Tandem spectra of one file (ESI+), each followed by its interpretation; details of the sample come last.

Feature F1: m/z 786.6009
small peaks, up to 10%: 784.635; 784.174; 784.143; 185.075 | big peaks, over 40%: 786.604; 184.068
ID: Composition C44H85NO8P+; not identified further. A better scan would help confirm this. tR 1.9 min.

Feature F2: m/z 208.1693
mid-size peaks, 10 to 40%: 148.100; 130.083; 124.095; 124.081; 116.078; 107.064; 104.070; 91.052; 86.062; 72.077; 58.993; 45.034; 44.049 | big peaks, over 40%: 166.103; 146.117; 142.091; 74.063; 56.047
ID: Ion formula probably C13H22NO+. Possibly formed in the source. Much of the strong signal is not assigned to this ion. The spectrum may be mixed. tR 1.9 min.

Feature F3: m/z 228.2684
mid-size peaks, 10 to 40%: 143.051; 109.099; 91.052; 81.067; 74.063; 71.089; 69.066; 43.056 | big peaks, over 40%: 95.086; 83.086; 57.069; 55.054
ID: Ion formula probably C15H34N+. A better scan would help confirm this. tR 1.9 min.

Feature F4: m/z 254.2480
big peaks, over 40%: 81.067; 79.055 [C6H7+]; 67.048; 59.048 [C3H7O+]
ID: Composition C16H32NO+; not identified further. A better scan would help confirm this. tR 1.9 min.

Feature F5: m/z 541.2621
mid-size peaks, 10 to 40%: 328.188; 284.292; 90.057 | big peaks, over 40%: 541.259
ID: Composition C22H46KO12+; not identified further. Another ion of the same compound would help confirm this. The spectrum may be mixed. tR 1.9 min.

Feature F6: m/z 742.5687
small peaks, up to 10%: 683.380; 601.454 [C34H66O6P+] | mid-size peaks, 10 to 40%: 683.501 [C39H72O7P+ (loss of C3H9N)]; 683.476; 683.402; 601.533 [C36H74O4P+] | big peaks, over 40%: 184.076 [C12H10NO+]
ID: Likely formula C42H80NO7P ([M+H]+, ion C42H81NO7P+). Likely class: Glycerophospholipids. A better scan would help confirm this. tR 1.9 min.

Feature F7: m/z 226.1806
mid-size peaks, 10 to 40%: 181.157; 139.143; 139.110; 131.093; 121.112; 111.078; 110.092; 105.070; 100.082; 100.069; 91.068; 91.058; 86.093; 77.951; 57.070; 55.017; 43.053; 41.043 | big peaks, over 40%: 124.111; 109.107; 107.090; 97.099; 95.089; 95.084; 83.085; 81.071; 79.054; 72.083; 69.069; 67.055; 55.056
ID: Ion formula probably C13H24NO2+. Much of the strong signal is not assigned to this ion. tR 1.9 min.

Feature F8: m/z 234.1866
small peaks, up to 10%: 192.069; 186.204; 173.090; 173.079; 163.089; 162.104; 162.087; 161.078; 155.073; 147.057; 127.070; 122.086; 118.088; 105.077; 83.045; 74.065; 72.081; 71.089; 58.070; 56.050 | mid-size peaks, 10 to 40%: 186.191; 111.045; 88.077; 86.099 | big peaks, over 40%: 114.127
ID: Fragments with one fitting formula: 114.127 C7H16N+, 72.081 C4H10N+. The spectrum may be mixed. tR 2.0 min.

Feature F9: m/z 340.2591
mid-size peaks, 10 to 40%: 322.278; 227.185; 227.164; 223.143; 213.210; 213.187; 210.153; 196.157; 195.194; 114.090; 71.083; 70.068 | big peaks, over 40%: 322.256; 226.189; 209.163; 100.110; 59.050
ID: Ion formula probably C18H34N3O3+. The call may need more than this one scan. The spectrum may be mixed. tR 2.0 min.

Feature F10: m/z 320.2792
mid-size peaks, 10 to 40%: 302.269 [C17H36NO3+ (loss of H2O)]; 228.250; 88.070; 57.070 [C4H9+] | big peaks, over 40%: 320.276 [C17H38NO4+ (precursor)]; 228.233 [C14H30NO+ (loss of C3H8O3)]
ID: Ion formula probably C17H38NO4+. tR 2.0 min.
Candidates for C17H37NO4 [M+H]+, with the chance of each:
  0.12 5-(dodecylamino)pentane-1,2,3,4-tetrol, CCCCCCCCCCCCNCC(O)C(O)C(O)CO
  0.88 not listed

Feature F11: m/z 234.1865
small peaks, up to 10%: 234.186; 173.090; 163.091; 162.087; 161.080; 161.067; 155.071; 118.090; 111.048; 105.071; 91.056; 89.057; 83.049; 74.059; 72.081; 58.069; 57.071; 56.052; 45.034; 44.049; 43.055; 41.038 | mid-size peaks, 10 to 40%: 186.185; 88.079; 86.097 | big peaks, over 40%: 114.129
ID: Tentative formulas, best first: C15H24NO+, score 0.49; C12H28NOS+, score 0.10. Neutral losses: CH4S to 186.185. Fragments with one fitting formula: 114.129 C7H16N+, 86.097 C5H12N+, 72.081 C4H10N+. tR 2.0 min.

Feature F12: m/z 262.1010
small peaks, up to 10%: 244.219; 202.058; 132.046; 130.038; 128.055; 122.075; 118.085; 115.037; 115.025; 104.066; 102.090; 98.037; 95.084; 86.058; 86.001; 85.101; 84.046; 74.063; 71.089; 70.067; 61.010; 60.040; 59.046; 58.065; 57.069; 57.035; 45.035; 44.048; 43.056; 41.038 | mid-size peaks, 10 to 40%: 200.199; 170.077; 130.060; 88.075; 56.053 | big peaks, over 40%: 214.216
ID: Neutral losses: C5H8O4 to 130.060. Fragments with one fitting formula: 118.085 C5H12NO2+, 88.075 C4H10NO+, 58.065 C3H8N+, 57.069 C4H9+, 57.035 C3H5O+, 45.035 C2H5O+. tR 2.0 min.

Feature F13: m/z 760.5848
big peaks, over 40%: 760.583 [C42H83NO8P+ (precursor)]; 184.072 [C5H15NO4P+]
ID: Likely formula C42H82NO8P ([M+H]+, ion C42H83NO8P+). Likely class: Glycerophospholipids. tR 2.0 min.

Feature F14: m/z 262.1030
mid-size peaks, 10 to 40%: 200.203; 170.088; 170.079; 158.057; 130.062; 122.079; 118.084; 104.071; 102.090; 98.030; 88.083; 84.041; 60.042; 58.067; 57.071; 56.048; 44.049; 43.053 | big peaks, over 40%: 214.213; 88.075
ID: Neutral losses: C5H8O4 to 130.062. Fragments with one fitting formula: 122.079 C4H12NO3+, 104.071 C4H10NO2+, 88.075 C4H10NO+, 58.067 C3H8N+, 57.071 C4H9+, 44.049 C2H6N+, 43.053 C3H7+. The spectrum may be mixed. tR 2.0 min.

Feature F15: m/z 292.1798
small peaks, up to 10%: 292.179 [C19H22N3+ (precursor)]; 274.270; 274.058; 244.253; 238.120; 238.096; 214.112; 214.099; 196.094; 185.101; 158.089; 151.108; 145.104; 145.092; 142.093; 133.076 [C8H9N2+]; 128.073; 120.085; 120.074; 85.022; 81.033; 77.032; 70.058 | mid-size peaks, 10 to 40%: 256.128; 256.112; 172.099; 159.105; 142.084; 130.083; 84.082 [C5H10N+]; 70.067 | big peaks, over 40%: 160.111 [C11H14N+]; 112.078; 106.066 [C7H8N+]
ID: Tentatively CN(N=CC1=[N+](C)c2ccccc2C1(C)C)c1ccccc1 (C19H22N3, [M]+). A better scan would help confirm this. The spectrum may be mixed. tR 2.0 min.
Candidates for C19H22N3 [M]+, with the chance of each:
  0.65 CN(N=CC1=[N+](C)c2ccccc2C1(C)C)c1ccccc1
  0.35 not listed

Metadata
Species: Homo sapiens
Acquired on: ABI Sciex 6600 TripleTOF
Genotype: circLARP2 knockout
Material: Cultured cells
Strain: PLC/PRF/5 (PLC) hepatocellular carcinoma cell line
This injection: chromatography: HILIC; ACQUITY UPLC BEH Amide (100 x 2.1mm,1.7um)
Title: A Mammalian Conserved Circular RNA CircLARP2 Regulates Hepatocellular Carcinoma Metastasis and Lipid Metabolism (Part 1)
